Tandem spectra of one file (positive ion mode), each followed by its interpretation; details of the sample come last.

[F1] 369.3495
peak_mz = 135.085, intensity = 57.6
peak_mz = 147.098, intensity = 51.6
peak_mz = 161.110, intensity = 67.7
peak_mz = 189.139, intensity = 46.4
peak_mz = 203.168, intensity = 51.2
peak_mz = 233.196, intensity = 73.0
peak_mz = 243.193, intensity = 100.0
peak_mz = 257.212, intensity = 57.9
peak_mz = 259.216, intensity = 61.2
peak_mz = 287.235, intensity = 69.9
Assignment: Composition C27H45+; not identified further. This scan alone may not settle the call. Much of the strong signal is not assigned to this ion. Retention time: 1690 s.

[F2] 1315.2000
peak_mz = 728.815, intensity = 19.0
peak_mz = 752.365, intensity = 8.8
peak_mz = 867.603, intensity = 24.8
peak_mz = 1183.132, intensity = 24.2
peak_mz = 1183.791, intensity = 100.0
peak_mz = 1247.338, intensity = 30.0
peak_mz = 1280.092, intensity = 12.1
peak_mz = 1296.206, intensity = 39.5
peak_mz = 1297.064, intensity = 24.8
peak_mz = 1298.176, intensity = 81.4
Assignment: Ion formula probably C90H156NO4+. Another ion of the same compound would help confirm this. Retention time: 1694 s.

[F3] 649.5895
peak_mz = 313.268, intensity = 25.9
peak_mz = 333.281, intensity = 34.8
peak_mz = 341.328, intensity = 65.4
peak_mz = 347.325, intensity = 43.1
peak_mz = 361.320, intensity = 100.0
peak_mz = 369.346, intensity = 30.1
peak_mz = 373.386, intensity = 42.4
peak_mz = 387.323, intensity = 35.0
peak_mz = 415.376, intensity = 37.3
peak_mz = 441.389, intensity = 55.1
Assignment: Ion formula probably C45H77O2+. This scan alone may not settle the call. Much of the strong signal is not assigned to this ion. Retention time: 1697 s.

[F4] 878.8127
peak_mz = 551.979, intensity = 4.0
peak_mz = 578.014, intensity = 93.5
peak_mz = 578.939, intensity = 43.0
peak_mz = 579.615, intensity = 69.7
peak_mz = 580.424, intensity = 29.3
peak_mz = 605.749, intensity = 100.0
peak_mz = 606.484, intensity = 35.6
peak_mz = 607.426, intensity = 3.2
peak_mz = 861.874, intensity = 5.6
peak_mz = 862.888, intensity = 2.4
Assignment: Ion formula probably C55H108NO6+. This scan alone may not settle the call. Much of the strong signal is not assigned to this ion. Retention time: 1699 s.

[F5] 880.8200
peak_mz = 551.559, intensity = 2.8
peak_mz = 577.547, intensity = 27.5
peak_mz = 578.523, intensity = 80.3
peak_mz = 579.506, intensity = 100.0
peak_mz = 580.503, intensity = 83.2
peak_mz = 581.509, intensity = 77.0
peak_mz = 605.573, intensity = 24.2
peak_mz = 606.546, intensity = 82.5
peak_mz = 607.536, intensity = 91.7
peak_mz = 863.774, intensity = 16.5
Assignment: Ion formula probably C55H108NO6+. The selected precursor is its M+2 isotope peak. Retention time: 1702 s.

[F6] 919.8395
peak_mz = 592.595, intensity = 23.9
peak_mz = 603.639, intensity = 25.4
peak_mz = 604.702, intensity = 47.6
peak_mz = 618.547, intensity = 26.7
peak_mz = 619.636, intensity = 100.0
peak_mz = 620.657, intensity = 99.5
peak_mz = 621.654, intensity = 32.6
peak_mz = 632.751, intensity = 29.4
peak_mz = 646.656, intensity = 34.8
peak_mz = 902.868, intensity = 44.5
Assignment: Ion formula probably C57H111N2O6+. Another ion of the same compound would help confirm this. Retention time: 1703 s.

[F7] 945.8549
peak_mz = 602.514, intensity = 61.7, ann = C38H68NO4+
peak_mz = 603.510, intensity = 59.4, ann = C37H67N2O4+
peak_mz = 604.612, intensity = 50.9
peak_mz = 645.578, intensity = 88.3
peak_mz = 646.674, intensity = 100.0
peak_mz = 647.591, intensity = 65.1, ann = C37H79N2O6+
peak_mz = 648.668, intensity = 60.9, ann = C43H86NO2+
peak_mz = 672.713, intensity = 29.0
peak_mz = 927.872, intensity = 56.8
peak_mz = 928.926, intensity = 87.8
Assignment: Ion formula probably C59H113N2O6+. Another ion of the same compound would help confirm this. Estimated probability 0.80. Retention time: 1705 s.

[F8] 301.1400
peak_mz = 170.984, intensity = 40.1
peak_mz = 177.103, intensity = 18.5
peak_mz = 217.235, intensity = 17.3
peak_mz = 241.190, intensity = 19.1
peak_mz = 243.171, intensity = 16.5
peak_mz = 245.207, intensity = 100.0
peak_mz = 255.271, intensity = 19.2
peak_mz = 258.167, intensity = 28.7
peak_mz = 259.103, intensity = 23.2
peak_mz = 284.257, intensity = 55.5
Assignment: Ion formula probably C16H22NaO4+. This scan alone may not settle the call. Retention time: 1712 s.

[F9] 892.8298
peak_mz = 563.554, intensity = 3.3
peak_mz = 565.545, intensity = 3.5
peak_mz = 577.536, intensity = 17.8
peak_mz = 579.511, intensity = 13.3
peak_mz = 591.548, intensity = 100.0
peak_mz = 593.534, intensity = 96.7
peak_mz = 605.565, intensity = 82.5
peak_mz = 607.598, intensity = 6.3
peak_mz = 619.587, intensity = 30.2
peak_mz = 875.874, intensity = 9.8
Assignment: Ion formula probably C56H110NO6+. Retention time: 1717 s.

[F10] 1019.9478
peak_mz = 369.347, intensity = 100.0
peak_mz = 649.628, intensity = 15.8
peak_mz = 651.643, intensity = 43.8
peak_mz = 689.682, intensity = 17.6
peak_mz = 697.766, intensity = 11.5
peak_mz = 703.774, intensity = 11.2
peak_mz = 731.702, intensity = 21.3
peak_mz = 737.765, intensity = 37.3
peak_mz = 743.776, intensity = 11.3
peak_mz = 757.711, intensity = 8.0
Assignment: Ion formula probably C72H123O2+. This scan alone may not settle the call. Much of the strong signal is not assigned to this ion. Retention time: 1727 s.

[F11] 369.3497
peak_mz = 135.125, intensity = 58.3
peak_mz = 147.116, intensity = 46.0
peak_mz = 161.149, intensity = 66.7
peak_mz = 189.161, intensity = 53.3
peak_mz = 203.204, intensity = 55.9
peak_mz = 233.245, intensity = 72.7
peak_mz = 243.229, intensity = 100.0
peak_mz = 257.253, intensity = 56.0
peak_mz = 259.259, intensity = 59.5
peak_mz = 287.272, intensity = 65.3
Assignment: Ion formula probably C27H45+. This scan alone may not settle the call. Much of the strong signal is not assigned to this ion. Retention time: 1729 s.

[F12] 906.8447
peak_mz = 577.549, intensity = 10.6
peak_mz = 579.550, intensity = 2.9
peak_mz = 605.656, intensity = 100.0, ann = C42H85O+
peak_mz = 607.512, intensity = 54.0
peak_mz = 633.586, intensity = 13.8
peak_mz = 889.851, intensity = 5.1
Assignment: Ion C57H112NO6+, likely [M+NH4]+ of C57H108O6; structure open. This scan alone may not settle the call. Estimated probability 0.91. Retention time: 1730 s.

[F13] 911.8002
peak_mz = 599.536, intensity = 9.3
peak_mz = 605.573, intensity = 10.3
peak_mz = 606.616, intensity = 2.0
peak_mz = 607.586, intensity = 6.1
peak_mz = 627.529, intensity = 100.0, ann = C39H72NaO4+
peak_mz = 628.548, intensity = 14.1
peak_mz = 629.563, intensity = 45.9
peak_mz = 630.531, intensity = 5.8
peak_mz = 655.560, intensity = 13.0, ann = C41H76NaO4+
Assignment: Ion C57H108NaO6+, likely [M+Na]+ of C57H108O6; structure open. This scan alone may not settle the call. Estimated probability 0.81. Retention time: 1735 s.

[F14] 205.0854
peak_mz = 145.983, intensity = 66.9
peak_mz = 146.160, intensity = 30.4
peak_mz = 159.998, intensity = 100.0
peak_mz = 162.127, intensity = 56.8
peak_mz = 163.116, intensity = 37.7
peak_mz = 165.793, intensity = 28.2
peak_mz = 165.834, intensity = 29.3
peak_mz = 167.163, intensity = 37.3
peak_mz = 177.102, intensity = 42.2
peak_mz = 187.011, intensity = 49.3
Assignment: Ion formula probably C12H13O3+. This scan alone may not settle the call. Retention time: 1744 s.

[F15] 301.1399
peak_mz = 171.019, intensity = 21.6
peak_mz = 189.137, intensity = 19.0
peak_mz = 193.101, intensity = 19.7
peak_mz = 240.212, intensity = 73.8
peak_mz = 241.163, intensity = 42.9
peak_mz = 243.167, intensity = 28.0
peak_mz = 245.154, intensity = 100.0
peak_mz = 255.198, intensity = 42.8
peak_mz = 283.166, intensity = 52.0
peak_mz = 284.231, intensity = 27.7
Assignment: Ion formula probably C16H22NaO4+. Retention time: 1748 s.

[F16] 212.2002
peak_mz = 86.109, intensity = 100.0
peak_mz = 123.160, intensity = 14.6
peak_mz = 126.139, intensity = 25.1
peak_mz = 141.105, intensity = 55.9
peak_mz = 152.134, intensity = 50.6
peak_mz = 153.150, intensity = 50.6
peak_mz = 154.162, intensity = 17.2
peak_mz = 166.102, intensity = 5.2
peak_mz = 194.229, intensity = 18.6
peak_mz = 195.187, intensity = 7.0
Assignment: Ion formula probably C13H26NO+. Estimated probability 0.77. Retention time: 1754 s.

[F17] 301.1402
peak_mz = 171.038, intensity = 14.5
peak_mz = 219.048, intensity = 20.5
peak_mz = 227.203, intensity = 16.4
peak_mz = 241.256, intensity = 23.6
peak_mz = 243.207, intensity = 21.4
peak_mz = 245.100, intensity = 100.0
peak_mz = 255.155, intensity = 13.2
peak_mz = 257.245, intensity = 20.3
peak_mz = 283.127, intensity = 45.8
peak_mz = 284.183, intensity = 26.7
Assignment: Ion formula probably C16H22NaO4+. This scan alone may not settle the call. Retention time: 1778 s.

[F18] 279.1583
peak_mz = 128.954, intensity = 2.0
peak_mz = 149.023, intensity = 100.0, ann = C8H5O3+
peak_mz = 262.180, intensity = 11.4
Assignment: Ion C16H23O4+, likely [M+H]+ of C16H22O4; structure open. Estimated probability 0.98. Retention time: 1778 s.
Structure candidates for C16H22O4 [M+H]+, most likely first: Dibutyl phthalate, CCCCOC(=O)c1ccccc1C(=O)OCCCC 30% | Diisobutyl phthalate, CC(C)COC(=O)c1ccccc1C(=O)OCC(C)C 11% | MEHP, CCCCC(CC)COC(=O)c1ccccc1C(=O)O 7% | Octyl hydrogen phthalate, CCCCCCCCOC(=O)c1ccccc1C(=O)O 5% | none of these 47%

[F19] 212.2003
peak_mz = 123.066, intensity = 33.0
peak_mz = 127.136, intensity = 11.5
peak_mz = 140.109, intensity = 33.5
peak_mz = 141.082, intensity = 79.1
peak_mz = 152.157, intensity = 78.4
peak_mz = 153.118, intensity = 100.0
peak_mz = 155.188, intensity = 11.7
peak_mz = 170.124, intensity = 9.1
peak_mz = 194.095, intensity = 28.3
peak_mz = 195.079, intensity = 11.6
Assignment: Ion formula probably C13H26NO+. Much of the strong signal is not assigned to this ion. Retention time: 1784 s.

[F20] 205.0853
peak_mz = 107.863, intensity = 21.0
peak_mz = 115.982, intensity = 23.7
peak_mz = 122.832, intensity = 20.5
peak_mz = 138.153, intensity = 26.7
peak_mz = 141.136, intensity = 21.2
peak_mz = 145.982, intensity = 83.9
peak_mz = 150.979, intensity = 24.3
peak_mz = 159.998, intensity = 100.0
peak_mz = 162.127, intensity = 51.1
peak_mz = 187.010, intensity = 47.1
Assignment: Ion formula probably C12H13O3+. This scan alone may not settle the call. Retention time: 1790 s.

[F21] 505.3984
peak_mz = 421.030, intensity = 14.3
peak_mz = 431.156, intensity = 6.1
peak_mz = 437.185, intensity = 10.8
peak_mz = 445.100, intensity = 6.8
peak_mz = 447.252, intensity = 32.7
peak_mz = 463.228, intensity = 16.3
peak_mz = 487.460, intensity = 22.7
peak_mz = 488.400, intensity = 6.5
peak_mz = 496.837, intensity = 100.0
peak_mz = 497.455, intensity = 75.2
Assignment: Ion formula probably C30H53N2O4+. This scan alone may not settle the call. Much of the strong signal is not assigned to this ion. Retention time: 1803 s.

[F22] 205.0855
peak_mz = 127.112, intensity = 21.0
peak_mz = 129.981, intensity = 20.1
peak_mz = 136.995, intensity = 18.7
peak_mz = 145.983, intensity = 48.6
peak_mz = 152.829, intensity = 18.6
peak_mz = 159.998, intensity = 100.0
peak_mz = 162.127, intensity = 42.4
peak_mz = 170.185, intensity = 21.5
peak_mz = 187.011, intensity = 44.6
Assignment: Ion formula probably C12H13O3+. This scan alone may not settle the call. Retention time: 1810 s.

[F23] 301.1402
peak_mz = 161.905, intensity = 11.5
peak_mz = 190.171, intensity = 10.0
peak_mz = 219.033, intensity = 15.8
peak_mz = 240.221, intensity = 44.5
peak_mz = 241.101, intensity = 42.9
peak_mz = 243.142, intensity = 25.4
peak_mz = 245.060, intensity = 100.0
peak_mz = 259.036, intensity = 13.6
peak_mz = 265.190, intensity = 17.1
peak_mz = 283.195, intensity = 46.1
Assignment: Ion formula probably C16H22NaO4+. This scan alone may not settle the call. Retention time: 1819 s.

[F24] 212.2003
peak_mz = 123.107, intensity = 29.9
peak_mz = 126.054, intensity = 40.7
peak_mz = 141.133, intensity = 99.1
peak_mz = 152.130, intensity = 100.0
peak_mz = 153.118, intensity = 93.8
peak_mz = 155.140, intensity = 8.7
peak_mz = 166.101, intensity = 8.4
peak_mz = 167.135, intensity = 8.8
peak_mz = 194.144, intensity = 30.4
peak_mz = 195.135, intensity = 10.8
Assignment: Ion formula probably C13H26NO+. Much of the strong signal is not assigned to this ion. Retention time: 1825 s.

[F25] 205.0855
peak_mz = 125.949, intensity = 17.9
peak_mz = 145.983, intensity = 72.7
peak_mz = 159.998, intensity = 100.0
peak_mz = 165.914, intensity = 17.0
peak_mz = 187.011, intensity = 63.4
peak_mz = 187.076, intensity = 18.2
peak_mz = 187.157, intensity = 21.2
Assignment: Ion formula probably C12H13O3+. This scan alone may not settle the call. Retention time: 1840 s.

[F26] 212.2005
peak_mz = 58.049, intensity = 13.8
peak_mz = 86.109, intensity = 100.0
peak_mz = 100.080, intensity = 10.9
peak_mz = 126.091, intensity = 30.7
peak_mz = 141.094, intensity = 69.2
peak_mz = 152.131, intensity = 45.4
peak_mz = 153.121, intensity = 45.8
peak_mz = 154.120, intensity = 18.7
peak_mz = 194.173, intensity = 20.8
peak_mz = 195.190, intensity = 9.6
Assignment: Ion formula probably C13H26NO+. Much of the strong signal is not assigned to this ion. Retention time: 1856 s.

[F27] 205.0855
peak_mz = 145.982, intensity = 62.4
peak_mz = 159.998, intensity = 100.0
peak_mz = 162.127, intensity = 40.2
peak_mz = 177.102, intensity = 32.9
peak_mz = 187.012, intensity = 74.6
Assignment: Ion formula probably C12H13O3+. This scan alone may not settle the call. Retention time: 1860 s.

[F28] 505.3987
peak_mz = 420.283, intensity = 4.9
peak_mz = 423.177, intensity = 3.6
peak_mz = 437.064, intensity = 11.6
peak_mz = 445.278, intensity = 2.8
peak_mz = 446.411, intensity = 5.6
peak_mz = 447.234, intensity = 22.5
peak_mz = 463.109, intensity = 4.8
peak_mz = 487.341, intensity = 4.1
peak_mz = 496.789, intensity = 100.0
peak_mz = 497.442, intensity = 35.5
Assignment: Ion formula probably C30H53N2O4+. This scan alone may not settle the call. Much of the strong signal is not assigned to this ion. Retention time: 1863 s.

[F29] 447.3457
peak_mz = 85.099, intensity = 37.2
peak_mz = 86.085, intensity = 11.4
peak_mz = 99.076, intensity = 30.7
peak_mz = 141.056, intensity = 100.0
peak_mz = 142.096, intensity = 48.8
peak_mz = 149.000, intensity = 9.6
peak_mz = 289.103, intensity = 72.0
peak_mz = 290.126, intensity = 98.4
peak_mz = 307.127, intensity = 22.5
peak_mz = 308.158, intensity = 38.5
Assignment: Ion formula probably C28H47O4+. This scan alone may not settle the call. Much of the strong signal is not assigned to this ion. Retention time: 1864 s.

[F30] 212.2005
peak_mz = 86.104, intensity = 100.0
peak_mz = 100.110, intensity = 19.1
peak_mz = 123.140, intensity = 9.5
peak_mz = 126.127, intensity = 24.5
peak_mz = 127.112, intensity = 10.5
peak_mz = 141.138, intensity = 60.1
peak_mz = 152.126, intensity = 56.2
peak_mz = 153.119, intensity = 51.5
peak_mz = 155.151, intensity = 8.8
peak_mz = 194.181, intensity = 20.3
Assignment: Ion formula probably C13H26NO+. Much of the strong signal is not assigned to this ion. Retention time: 1876 s.

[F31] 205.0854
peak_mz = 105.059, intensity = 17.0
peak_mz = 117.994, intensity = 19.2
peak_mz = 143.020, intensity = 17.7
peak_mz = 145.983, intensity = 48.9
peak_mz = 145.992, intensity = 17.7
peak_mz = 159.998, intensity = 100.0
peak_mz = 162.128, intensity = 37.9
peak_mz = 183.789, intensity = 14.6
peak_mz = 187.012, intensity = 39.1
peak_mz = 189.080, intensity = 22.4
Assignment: Ion formula probably C12H13O3+. This scan alone may not settle the call. Retention time: 1880 s.

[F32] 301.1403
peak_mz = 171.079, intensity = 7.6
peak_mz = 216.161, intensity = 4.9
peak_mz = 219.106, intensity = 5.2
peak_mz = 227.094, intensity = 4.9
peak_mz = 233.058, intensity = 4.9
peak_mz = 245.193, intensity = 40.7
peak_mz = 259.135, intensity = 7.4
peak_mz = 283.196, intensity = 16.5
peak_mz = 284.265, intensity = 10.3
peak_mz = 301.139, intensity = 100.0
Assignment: Ion formula probably C16H22NaO4+. This scan alone may not settle the call. Retention time: 1889 s.

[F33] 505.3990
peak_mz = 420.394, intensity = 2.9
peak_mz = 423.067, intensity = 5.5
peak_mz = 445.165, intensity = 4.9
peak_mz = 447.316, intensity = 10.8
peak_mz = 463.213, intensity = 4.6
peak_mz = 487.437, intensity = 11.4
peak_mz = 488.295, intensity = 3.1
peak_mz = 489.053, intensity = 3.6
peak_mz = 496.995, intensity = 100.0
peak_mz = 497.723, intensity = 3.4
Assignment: Ion formula probably C30H53N2O4+. This scan alone may not settle the call. Much of the strong signal is not assigned to this ion. Retention time: 1903 s.

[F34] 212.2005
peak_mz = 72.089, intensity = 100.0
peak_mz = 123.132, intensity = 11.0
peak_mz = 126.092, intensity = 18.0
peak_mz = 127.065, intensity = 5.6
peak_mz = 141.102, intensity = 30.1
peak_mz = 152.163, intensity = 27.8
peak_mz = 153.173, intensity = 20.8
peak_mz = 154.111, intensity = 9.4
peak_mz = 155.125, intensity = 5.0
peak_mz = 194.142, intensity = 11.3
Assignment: Ion formula probably C13H26NO+. This scan alone may not settle the call. Much of the strong signal is not assigned to this ion. Retention time: 1906 s.

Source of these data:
Instrument: LTQ Velos ETD
Run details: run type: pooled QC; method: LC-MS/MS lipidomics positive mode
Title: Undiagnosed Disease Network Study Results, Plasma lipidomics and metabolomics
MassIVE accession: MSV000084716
